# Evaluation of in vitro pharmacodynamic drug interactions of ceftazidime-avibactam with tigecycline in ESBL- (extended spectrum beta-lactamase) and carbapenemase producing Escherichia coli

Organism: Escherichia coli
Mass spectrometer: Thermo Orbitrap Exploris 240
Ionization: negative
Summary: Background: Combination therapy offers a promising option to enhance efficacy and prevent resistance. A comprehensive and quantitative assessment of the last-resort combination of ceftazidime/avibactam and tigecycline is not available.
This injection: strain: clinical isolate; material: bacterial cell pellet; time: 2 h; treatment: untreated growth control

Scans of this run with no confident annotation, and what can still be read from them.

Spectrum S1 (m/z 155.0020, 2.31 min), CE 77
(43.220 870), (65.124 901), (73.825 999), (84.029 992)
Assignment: Best ion formula, uncertain: C3H7O5S-. This scan alone may not settle the call. Much of the strong signal is not assigned to this ion.

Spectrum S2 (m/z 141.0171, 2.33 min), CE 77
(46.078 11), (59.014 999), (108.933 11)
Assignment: Best ion formula, uncertain: C4H6NaO4-. Another ion of the same compound would help confirm this.
Fragment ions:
59.014 C2H3O2- (C2H3NaO2 lost)

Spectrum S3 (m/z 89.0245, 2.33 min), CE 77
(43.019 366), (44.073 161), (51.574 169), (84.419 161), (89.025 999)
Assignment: Composition C3H5O3-; not identified further. This scan alone may not settle the call.

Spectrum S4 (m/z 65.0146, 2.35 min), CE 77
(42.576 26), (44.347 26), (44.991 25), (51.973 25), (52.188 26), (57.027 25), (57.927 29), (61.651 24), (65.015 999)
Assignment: C3HN2-; most likely C3H2N2 as [M-H]-. No structure assigned.

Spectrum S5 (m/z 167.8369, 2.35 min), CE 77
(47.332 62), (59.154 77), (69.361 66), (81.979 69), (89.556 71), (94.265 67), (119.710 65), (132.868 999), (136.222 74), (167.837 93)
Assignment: Reads as inorganic or metal-containing ion. This scan alone may not settle the call.

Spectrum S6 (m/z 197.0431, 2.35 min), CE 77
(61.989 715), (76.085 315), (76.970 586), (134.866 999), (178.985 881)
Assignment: Reads as inorganic or metal-containing ion.

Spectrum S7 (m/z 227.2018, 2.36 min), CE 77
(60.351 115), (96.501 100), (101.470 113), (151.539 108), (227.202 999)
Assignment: Composition C14H27O2-; not identified further. This scan alone may not settle the call.

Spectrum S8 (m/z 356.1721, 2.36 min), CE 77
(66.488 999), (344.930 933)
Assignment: Best ion formula, uncertain: C17H26NO7-. This scan alone may not settle the call. Much of the strong signal is not assigned to this ion.

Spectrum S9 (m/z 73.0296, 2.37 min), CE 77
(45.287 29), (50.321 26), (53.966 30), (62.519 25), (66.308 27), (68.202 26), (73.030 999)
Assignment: Composition C3H5O2-; not identified further. This scan alone may not settle the call.

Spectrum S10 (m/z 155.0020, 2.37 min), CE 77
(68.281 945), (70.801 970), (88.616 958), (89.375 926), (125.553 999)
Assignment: Best ion formula, uncertain: C3H7O5S-. This scan alone may not settle the call. Much of the strong signal is not assigned to this ion.

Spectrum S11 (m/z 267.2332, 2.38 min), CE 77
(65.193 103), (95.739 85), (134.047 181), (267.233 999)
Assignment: Composition C17H31O2-; not identified further. This scan alone may not settle the call.

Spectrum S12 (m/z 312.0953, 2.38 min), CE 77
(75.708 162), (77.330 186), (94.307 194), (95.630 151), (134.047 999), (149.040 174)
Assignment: Composition C11H14N5O6-; not identified further. This scan alone may not settle the call.
Fragment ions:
134.047 C5H4N5- (C6H10O6 lost)

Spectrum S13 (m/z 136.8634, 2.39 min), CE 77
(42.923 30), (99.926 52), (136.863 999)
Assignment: Reads as inorganic or metal-containing ion. This scan alone may not settle the call. The spectrum may be mixed.

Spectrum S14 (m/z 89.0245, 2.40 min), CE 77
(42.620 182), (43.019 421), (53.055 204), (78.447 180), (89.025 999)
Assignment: Composition C3H5O3-; not identified further. This scan alone may not settle the call.

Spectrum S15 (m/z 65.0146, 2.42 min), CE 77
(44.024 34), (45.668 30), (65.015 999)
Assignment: Composition C3HN2-; not identified further. This scan alone may not settle the call.

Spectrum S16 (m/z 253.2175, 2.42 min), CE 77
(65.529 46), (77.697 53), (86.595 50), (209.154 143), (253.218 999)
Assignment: Composition C16H29O2-; not identified further. This scan alone may not settle the call.

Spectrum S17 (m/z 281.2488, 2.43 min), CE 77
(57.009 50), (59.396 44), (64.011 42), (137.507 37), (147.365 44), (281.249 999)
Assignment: Composition C18H33O2-; not identified further. This scan alone may not settle the call.

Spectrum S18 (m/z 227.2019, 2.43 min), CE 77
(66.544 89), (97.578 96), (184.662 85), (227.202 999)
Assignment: Composition C14H27O2-; not identified further. This scan alone may not settle the call.

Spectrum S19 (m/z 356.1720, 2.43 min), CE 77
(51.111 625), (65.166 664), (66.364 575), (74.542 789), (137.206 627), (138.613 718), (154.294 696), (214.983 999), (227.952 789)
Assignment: Best ion formula, uncertain: C17H26NO7-. This scan alone may not settle the call. Much of the strong signal is not assigned to this ion.

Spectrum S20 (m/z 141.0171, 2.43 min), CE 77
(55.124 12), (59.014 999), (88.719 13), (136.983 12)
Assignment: Best ion formula, uncertain: C4H6NaO4-. Another ion of the same compound would help confirm this.
Fragment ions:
59.014 C2H3O2- (C2H3NaO2 lost)

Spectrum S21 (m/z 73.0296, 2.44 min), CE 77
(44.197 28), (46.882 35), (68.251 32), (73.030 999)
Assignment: Best ion formula, uncertain: C3H5O2-. This scan alone may not settle the call.

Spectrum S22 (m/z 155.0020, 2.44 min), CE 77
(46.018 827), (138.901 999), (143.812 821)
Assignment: Best ion formula, uncertain: C3H7O5S-. This scan alone may not settle the call. Much of the strong signal is not assigned to this ion.

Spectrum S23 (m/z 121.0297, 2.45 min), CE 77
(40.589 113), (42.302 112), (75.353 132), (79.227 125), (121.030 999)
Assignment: Composition C7H5O2-; not identified further. This scan alone may not settle the call.

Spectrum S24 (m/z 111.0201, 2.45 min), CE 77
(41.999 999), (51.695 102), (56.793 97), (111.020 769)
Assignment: Composition C4H3N2O2-; not identified further. This scan alone may not settle the call.
Fragment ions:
41.999 CNO- (C3H3NO lost)
111.020 C4H3N2O2- precursor

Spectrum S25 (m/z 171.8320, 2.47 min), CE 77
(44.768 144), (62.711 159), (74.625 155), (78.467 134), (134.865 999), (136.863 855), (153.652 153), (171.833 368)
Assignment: Reads as inorganic or metal-containing ion. This scan alone may not settle the call.

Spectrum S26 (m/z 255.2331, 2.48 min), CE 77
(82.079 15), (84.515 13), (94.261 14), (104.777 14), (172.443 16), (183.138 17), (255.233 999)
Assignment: Composition C16H31O2-; not identified further. This scan alone may not settle the call.

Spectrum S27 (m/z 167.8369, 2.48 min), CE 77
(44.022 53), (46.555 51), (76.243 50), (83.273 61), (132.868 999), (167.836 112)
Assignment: Reads as inorganic or metal-containing ion. This scan alone may not settle the call.

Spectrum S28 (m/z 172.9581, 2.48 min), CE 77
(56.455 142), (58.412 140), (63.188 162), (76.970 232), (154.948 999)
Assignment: Best ion formula, uncertain: C2H5O5S2-. This scan alone may not settle the call.
Fragment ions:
76.970 CHO2S- (CH4O3S lost)
154.948 C2H3O4S2- (H2O lost)

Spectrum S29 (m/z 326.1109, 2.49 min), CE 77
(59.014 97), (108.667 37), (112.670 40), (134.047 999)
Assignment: Likely Adenosine, Nc1ncnc2c1ncn2C1OC(CO)C(O)C1O (C10H13N5O4, [M+CH3COO]-). Class: Purine nucleosides.
Fragment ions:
59.014 C2H3O2-
134.047 C5H4N5- deprotonated adenine
Ranked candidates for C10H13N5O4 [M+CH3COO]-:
Adenosine, Nc1ncnc2c1ncn2C1OC(CO)C(O)C1O: 0.72
other: 0.28

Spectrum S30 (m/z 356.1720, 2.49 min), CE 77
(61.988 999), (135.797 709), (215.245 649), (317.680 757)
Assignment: Best ion formula, uncertain: C17H26NO7-. Much of the strong signal is not assigned to this ion.

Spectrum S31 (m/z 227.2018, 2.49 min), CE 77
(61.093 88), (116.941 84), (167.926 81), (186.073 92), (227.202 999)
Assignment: Composition C14H27O2-; not identified further. May be an in-source fragment.

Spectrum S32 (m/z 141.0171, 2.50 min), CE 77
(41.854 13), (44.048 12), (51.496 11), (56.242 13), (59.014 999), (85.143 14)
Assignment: Best ion formula, uncertain: C4H6NaO4-. Another ion of the same compound would help confirm this.
Fragment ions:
59.014 C2H3O2- (C2H3NaO2 lost)

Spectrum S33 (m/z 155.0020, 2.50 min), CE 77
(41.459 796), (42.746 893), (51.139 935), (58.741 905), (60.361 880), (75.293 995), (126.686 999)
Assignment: Best ion formula, uncertain: C3H7O5S-. This scan alone may not settle the call. Much of the strong signal is not assigned to this ion.

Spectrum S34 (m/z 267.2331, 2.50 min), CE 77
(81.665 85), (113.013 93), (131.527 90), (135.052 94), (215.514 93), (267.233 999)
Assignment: Composition C17H31O2-; not identified further. This scan alone may not settle the call.
